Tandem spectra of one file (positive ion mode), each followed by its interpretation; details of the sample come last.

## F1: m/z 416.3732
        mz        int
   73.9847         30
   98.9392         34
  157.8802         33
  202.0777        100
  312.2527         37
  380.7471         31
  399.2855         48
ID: Tentative composition C24H50NO4+. Some main peaks are unassigned, so the spectrum may be mixed. Retention time: 22.6 min. Collision energy 25.

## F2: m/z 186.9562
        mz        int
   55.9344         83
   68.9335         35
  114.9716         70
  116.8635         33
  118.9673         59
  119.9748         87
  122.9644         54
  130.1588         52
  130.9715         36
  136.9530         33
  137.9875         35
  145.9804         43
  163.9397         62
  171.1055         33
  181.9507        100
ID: Likely inorganic or metal-containing ion. Retention time: 22.5 min. Collision energy 25.

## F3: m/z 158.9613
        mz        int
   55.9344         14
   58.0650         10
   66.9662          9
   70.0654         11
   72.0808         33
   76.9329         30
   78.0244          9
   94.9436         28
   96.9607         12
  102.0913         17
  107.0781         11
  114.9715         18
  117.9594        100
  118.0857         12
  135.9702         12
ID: Likely inorganic or metal-containing ion. Retention time: 22.7 min. Collision energy 25.

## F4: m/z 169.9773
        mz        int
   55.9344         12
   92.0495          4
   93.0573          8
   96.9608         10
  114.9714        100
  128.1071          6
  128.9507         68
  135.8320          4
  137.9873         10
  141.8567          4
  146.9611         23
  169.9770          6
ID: Likely inorganic or metal-containing ion. Retention time: 22.3 min. Collision energy 25.

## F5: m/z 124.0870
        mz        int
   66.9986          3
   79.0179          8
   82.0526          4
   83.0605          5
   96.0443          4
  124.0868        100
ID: Tentative composition C6H10N3+. Retention time: 22.5 min. Collision energy 25.

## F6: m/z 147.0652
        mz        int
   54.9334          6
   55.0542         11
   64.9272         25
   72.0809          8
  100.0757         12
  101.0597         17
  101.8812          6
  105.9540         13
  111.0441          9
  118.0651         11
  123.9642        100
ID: Ion formula C6H11O4+; adduct and structure open. Possibly formed in the source. Some main peaks are unassigned, so the spectrum may be mixed. Retention time: 23.0 min. Collision energy 25.

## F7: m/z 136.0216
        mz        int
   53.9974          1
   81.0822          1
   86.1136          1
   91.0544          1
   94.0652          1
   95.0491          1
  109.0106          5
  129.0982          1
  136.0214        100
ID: Ion formula C7H6NS+; adduct and structure open. Retention time: 22.7 min. Collision energy 25.

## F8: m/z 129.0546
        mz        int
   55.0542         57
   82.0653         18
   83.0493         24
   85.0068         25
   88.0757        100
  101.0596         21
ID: Ion formula C6H9O3+; adduct and structure open. Possibly formed in the source. Retention time: 22.7 min. Collision energy 25.

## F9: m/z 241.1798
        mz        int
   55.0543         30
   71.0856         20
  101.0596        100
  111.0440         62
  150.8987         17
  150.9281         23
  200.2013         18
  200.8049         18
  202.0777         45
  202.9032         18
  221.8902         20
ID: Tentative composition C14H25O3+. This scan alone may not settle the call. Retention time: 23.0 min. Collision energy 25.
Ranked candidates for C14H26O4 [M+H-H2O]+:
dibutyladipate, CCCCOC(=O)CCCCC(=O)OCCCC 0.15
not listed 0.85
Fragment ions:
111.0440 C6H7O2+
101.0596 C5H9O2+
71.0856 C5H11+
55.0543 C4H7+

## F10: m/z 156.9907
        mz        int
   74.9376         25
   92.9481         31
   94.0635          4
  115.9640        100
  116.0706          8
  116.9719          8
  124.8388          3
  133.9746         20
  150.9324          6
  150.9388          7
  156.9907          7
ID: Likely inorganic or metal-containing ion. Retention time: 22.1 min. Collision energy 25.

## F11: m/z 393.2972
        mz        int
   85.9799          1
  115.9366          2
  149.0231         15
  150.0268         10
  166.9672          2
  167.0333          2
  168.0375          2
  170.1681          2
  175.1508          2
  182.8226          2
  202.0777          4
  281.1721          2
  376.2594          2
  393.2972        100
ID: Ion formula C22H42NaO4+; adduct and structure open. This scan alone may not settle the call. Retention time: 22.5 min. Collision energy 25.

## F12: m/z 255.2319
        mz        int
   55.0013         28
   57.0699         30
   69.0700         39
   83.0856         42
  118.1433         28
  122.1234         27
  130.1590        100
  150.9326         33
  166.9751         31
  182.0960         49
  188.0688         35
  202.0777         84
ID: Tentative composition C16H31O2+. This spectrum alone may not be enough to confirm it. Some main peaks are unassigned, so the spectrum may be mixed. Retention time: 22.7 min. Collision energy 25.

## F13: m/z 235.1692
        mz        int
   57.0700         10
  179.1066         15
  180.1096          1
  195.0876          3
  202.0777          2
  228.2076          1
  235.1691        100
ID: [M+H]+ of C15H22O2; best candidate, uncertain: 3,5-Ditert-butyl-4-hydroxybenzaldehyde, CC(C)(C)c1cc(C=O)cc(C(C)(C)C)c1O. Retention time: 22.6 min. Collision energy 25.
Ranked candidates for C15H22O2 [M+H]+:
3,5-Ditert-butyl-4-hydroxybenzaldehyde, CC(C)(C)c1cc(C=O)cc(C(C)(C)C)c1O 0.68
3,5-Di-tert-butylsalicylaldehyde, CC(C)(C)c1cc(C=O)c(O)c(C(C)(C)C)c1 0.19
3,5-Di-tert-butylbenzoic acid, CC(C)(C)c1cc(C(=O)O)cc(C(C)(C)C)c1 0.03
not listed 0.10
Fragment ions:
235.1691 C15H23O2+ (precursor)
179.1066 C11H15O2+ (loss of C4H8)
57.0700 C4H9+

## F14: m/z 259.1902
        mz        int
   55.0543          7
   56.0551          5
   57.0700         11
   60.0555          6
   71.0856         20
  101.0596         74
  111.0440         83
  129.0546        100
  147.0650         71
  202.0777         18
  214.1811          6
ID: Likely Mono(2-ethylhexyl) adipate, CCCCC(CC)COC(=O)CCCCC(=O)O or a close isomer (C14H26O4, [M+H]+). Retention time: 22.3 min. Collision energy 25.
Ranked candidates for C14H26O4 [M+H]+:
Mono(2-ethylhexyl) adipate, CCCCC(CC)COC(=O)CCCCC(=O)O 0.20
Diisobutyl adipate, CC(C)COC(=O)CCCCC(=O)OCC(C)C 0.04
not listed 0.76
Fragment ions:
147.0650 C6H11O4+
129.0546 C6H9O3+
111.0440 C6H7O2+
101.0596 C5H9O2+
71.0856 C5H11+
57.0700 C4H9+
55.0543 C4H7+

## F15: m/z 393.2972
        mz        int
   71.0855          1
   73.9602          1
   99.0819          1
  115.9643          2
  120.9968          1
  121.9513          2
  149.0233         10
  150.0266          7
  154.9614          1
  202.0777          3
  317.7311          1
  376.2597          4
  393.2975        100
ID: Ion formula C22H42NaO4+; adduct and structure open. This ion alone may not settle the call. Retention time: 22.1 min. Collision energy 25.

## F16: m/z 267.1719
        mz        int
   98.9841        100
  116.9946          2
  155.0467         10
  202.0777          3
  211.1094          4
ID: [M+H]+ of C12H27O4P; best candidate, uncertain: Tributyl phosphate, CCCCOP(=O)(OCCCC)OCCCC. Class: Organic phosphoric acids and derivatives. Retention time: 22.4 min. Collision energy 25.
Ranked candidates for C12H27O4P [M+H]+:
Tributyl phosphate, CCCCOP(=O)(OCCCC)OCCCC 0.61
not listed 0.39
Fragment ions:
211.1094 C8H20O4P+ (loss of C4H8)
155.0467 C4H12O4P+
98.9841 H4O4P+

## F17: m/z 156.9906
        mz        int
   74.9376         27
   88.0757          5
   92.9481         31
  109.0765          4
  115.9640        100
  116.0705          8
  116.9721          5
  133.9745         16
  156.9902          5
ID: Likely inorganic or metal-containing ion. Retention time: 23.0 min. Collision energy 25.

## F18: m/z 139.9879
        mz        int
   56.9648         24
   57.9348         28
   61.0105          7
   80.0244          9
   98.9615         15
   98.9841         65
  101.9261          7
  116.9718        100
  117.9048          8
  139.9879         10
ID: Likely inorganic or metal-containing ion. Retention time: 22.5 min. Collision energy 25.

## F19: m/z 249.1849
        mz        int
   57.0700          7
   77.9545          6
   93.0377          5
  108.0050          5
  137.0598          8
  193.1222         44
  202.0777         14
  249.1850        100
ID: [M+H]+ of C16H24O2; best candidate, uncertain: 3',5'-Bis(tert-butyl)-4'-hydroxyacetophenone, CC(=O)c1cc(C(C)(C)C)c(O)c(C(C)(C)C)c1. Retention time: 22.7 min. Collision energy 25.
Ranked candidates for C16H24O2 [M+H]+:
3',5'-Bis(tert-butyl)-4'-hydroxyacetophenone, CC(=O)c1cc(C(C)(C)C)c(O)c(C(C)(C)C)c1 0.55
1-(3,5-ditert-butyl-2-hydroxyphenyl)ethanone, CC(=O)c1cc(C(C)(C)C)cc(C(C)(C)C)c1O 0.03
7-tert-butyl-2,2,8-trimethyl-3,4-dihydrochromen-6-ol, Cc1c2c(cc(O)c1C(C)(C)C)CCC(C)(C)O2 0.03
not listed 0.39
Fragment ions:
249.1850 C16H25O2+ (precursor)
193.1222 C12H17O2+ (loss of C4H8)
137.0598 C8H9O2+
57.0700 C4H9+

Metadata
Sample origin: Homo sapiens
Instrument: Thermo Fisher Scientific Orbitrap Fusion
Sample: clinical group: maternal vitamin D deficient (25-D <20 ng/mL); material: infant stool; extract: methanol; chromatography: Reversed phase; Phenomenex Luna C18 (100 mm x 1 mm, 3-micron, 100 angstrom Pore); vitamin d status: Low; sample source: Infant Stool MS Ionization
Title: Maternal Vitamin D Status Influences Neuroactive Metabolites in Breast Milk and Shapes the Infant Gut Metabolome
